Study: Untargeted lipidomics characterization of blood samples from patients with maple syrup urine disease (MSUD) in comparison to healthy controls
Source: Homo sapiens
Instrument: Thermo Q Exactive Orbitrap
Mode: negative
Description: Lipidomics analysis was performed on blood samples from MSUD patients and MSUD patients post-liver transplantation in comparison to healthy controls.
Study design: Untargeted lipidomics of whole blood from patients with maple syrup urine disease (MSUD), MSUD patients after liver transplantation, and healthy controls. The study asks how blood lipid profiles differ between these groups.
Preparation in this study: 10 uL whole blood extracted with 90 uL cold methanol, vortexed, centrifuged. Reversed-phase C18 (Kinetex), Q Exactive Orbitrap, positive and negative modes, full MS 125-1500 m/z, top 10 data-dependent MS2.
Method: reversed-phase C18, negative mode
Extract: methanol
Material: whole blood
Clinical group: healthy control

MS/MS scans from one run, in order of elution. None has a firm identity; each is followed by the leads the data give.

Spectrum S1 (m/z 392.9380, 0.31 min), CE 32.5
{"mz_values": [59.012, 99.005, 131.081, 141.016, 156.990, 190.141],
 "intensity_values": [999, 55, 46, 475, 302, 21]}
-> Likely salt cluster ion: C6H13O11PNaK2-.

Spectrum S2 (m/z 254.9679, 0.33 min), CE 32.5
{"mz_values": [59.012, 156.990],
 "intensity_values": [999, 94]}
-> Likely salt cluster ion: C6H9O6K2-.

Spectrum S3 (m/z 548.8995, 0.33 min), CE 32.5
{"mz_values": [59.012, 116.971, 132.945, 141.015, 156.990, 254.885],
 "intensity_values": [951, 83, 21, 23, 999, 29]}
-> Likely salt cluster ion: C6H12O18P2Na5-.

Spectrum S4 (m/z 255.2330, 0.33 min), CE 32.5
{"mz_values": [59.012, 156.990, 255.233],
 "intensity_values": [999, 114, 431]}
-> The ion is C16H31O2-. A better scan would help confirm this. Much of the strong signal is not assigned to this ion. The spectrum may be mixed.

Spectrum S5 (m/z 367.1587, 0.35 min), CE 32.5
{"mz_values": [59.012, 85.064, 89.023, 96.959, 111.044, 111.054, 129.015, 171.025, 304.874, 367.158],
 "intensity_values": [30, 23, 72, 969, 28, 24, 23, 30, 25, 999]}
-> The ion is C19H27O5S-.

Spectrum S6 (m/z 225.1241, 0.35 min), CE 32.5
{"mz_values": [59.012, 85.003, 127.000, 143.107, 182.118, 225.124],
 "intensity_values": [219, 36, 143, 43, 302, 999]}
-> Likely formula C11H18N2O3 ([M-H]-, ion C11H17N2O3-).

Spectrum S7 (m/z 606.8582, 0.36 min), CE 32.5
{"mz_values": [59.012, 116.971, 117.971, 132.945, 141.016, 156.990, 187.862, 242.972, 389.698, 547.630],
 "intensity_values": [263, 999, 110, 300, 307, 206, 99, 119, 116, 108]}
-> Reads as inorganic or metal-containing ion.

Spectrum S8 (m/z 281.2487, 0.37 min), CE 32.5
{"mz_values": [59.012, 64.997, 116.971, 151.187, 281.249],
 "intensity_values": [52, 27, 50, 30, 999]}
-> The ion is C18H33O2-.

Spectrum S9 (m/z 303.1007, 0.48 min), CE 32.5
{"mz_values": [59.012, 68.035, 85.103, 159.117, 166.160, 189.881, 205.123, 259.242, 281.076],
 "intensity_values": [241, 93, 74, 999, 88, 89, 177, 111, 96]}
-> Best ion formula, uncertain: C14H20ClO5-. This ion alone may not settle the call.
Fragment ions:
  159.117: C12H15-
  205.123: C13H17O2- (loss of CH3ClO3)

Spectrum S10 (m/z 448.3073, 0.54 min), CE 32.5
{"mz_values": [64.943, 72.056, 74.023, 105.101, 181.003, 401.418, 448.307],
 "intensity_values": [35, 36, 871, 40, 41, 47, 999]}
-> Best ion formula, uncertain: C26H42NO5-.

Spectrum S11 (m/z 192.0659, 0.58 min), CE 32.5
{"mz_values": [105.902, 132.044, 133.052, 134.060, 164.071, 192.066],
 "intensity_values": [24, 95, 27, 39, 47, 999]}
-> Best ion formula, uncertain: C10H10NO3-.
Fragment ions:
  132.044: C8H6NO- (loss of C2H4O2)
  133.052: C8H7NO-•
  164.071: C9H10NO2- (loss of CO)
  192.066: C10H10NO3- precursor

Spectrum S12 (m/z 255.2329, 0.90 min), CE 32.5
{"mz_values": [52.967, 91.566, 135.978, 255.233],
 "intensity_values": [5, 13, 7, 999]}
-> The ion is C16H31O2-. A better scan would help confirm this.

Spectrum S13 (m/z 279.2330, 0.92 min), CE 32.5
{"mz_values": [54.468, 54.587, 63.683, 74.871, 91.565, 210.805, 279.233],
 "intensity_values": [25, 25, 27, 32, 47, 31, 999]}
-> Best ion formula, uncertain: C18H31O2-. A better scan would help confirm this.

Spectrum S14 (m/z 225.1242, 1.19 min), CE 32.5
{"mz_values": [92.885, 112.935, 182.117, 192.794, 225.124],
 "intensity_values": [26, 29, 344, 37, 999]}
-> Best ion formula, uncertain: C11H17N2O3-.
Structure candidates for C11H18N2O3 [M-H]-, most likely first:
  pentobarbital, CCCC(C)C1(CC)C(=O)NC(=O)NC1=O 0.27
  none of these 0.73
Fragment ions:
  182.117: C10H16NO2- (loss of HNCO)
  225.124: C11H17N2O3- precursor

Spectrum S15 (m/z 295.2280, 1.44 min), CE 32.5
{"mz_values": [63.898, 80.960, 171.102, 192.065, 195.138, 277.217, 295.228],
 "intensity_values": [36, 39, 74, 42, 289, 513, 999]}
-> Tentatively the lipid FA 18:2;O (C18H32O3, [M-H]-).
Fragment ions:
  171.102: C9H15O3-
  195.138: C12H19O2-
  277.217: C18H29O2- (loss of H2O)
  295.228: C18H31O3- precursor

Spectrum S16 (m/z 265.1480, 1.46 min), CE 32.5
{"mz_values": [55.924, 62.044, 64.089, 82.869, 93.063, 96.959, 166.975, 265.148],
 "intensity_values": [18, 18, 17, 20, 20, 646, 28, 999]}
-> Likely formula C12H26O4S ([M-H]-, ion C12H25O4S-).

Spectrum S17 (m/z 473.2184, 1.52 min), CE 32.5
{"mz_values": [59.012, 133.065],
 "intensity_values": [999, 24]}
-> Best ion formula, uncertain: C26H33O8-. A better scan would help confirm this. Much of the strong signal is not assigned to this ion.

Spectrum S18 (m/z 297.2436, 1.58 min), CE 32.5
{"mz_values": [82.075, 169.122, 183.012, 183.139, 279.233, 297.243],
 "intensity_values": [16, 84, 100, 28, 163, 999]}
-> Tentatively the lipid FA 18:1;O (C18H34O3, [M-H]-).
Fragment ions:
  169.122: C10H17O2-
  183.139: C11H19O2-
  279.233: C18H31O2- (loss of H2O)
  297.243: C18H33O3- precursor

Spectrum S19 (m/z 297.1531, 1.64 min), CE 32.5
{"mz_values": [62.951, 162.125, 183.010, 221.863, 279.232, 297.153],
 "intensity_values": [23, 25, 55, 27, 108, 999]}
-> Best ion formula, uncertain: C16H25O3S-. A better scan would help confirm this. The spectrum may be mixed.

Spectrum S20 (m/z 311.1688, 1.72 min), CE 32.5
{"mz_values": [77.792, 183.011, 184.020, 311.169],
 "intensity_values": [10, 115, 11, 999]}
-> Likely formula C17H28O3S ([M-H]-, ion C17H27O3S-). Likely class: Benzene and substituted derivatives.
Structure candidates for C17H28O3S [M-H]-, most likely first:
  4-undecan-3-ylbenzenesulfonic acid, CCCCCCCCC(CC)c1ccc(S(=O)(=O)O)cc1 0.13
  4-undecan-6-ylbenzenesulfonic acid, CCCCCC(CCCCC)c1ccc(S(=O)(=O)O)cc1 0.11
  C11-LAS, CCCCCCC(CCCC)c1ccc(S(=O)(=O)O)cc1 0.07
  4-undecan-2-ylbenzenesulfonic acid, CCCCCCCCCC(C)c1ccc(S(=O)(=O)O)cc1 0.07
  none of these 0.62
Fragment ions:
  183.011: C8H7O3S-
  311.169: C17H27O3S- precursor

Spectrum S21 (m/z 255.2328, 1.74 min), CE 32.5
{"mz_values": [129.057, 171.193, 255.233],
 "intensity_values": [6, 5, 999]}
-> Best ion formula, uncertain: C16H31O2-. A better scan would help confirm this.

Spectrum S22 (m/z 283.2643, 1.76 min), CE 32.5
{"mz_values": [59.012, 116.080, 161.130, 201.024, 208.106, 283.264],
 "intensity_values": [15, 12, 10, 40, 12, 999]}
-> Likely formula C18H36O2 ([M-H]-, ion C18H35O2-).

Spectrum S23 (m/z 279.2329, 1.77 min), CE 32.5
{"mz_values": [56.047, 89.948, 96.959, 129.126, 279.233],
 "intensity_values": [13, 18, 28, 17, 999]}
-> Best ion formula, uncertain: C18H31O2-.

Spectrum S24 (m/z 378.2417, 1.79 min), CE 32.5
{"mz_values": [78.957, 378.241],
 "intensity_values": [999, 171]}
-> The ion is C18H37NO5P-. A better scan would help confirm this. Much of the strong signal is not assigned to this ion.

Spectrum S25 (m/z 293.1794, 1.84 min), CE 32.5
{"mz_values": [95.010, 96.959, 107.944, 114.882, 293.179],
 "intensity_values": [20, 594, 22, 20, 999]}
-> Likely formula C14H30O4S ([M-H]-, ion C14H29O4S-).

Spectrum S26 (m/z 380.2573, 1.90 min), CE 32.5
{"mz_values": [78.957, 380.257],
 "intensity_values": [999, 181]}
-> Best ion formula, uncertain: C18H39NO5P-. Much of the strong signal is not assigned to this ion.

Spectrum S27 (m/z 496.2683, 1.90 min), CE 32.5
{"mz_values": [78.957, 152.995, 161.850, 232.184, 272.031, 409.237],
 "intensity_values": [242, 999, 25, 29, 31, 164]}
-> Likely the lipid LPS 16:0 (C22H44NO9P, [M-H]-).
Fragment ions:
  152.995: C3H6O5P-

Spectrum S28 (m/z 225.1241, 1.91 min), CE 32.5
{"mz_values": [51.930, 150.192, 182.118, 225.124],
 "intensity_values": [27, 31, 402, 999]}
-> Best ion formula, uncertain: C11H17N2O3-.
Structure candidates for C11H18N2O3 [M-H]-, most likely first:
  pentobarbital, CCCC(C)C1(CC)C(=O)NC(=O)NC1=O 0.27
  none of these 0.73
Fragment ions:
  182.118: C10H16NO2- (loss of HNCO)
  225.124: C11H17N2O3- precursor

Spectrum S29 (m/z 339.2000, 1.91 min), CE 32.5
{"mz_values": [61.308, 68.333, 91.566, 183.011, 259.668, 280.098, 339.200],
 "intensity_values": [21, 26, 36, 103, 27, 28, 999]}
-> Best ion formula, uncertain: C19H31O3S-. A better scan would help confirm this.

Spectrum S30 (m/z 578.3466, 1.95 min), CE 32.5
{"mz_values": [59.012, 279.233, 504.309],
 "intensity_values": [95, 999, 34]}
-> Tentatively the lipid LPC 18:2 (C26H50NO7P, [M+CH3COO]-).
Fragment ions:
  279.233: C18H31O2-

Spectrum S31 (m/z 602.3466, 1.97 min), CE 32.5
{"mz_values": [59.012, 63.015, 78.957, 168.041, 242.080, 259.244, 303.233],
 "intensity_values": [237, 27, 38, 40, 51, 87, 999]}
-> Likely the lipid LPC 20:4 (C28H50NO7P, [M+CH3COO]-). A better scan would help confirm this.
Fragment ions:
  242.080: C7H17NO6P-
  303.233: C20H31O2-

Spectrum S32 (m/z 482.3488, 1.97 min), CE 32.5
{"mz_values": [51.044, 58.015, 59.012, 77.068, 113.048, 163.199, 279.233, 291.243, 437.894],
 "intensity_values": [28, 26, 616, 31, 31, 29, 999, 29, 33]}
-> Best ion formula, uncertain: C27H48NO6-. A better scan would help confirm this.
Fragment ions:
  279.233: C18H31O2-

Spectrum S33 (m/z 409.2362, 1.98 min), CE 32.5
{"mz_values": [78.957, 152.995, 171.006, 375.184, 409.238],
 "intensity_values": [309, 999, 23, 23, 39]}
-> Likely the lipid LPA 16:0 (C19H39O7P, [M-H]-).
Fragment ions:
  152.995: C3H6O5P-
  409.238: C19H38O7P- precursor

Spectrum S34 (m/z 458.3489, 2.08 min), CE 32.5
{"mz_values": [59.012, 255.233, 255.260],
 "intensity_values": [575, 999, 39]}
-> Best ion formula, uncertain: C25H48NO6-. A better scan would help confirm this.
Fragment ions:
  255.233: C16H31O2-
